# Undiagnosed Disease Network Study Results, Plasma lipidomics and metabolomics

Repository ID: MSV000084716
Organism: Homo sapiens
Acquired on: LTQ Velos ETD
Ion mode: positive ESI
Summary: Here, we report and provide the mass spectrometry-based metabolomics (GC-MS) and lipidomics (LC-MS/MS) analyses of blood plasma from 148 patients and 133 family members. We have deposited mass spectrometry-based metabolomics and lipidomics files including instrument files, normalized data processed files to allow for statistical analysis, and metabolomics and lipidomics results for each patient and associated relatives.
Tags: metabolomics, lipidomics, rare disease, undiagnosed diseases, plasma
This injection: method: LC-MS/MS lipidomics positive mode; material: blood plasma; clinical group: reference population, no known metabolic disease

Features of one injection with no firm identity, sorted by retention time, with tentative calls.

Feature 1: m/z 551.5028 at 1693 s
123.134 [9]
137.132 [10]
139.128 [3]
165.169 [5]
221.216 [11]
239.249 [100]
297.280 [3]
Composition C35H67O4+; not identified further. A better scan would help confirm this.

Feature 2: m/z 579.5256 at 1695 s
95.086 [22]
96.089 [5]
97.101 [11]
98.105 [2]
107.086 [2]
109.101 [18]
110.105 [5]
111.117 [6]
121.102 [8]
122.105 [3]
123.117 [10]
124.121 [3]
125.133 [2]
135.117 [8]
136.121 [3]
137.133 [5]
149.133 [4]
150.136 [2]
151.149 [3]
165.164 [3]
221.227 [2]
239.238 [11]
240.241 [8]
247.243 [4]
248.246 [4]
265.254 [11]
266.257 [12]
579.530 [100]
Low-mass fragments fit 165.164 C12H21+, 151.149 C11H19+, 149.133 C11H17+, 137.133 C10H17+, 135.117 C10H15+, 125.133 C9H17+, 123.117 C9H15+, 121.102 C9H13+, 111.117 C8H15+, 109.101 C8H13+, 107.086 C8H11+, 97.101 C7H13+, 95.086 C7H11+. Formula: undetermined. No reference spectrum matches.

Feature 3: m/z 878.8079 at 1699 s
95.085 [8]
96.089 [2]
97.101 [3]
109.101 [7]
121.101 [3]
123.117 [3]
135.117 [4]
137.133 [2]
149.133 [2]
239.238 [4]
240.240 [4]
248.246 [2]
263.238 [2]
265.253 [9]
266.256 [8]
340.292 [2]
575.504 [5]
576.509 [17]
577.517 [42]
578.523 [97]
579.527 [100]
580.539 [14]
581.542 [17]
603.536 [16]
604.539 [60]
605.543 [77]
Composition C55H106NO6+; not identified further. The selected precursor is its M+2 isotope peak.
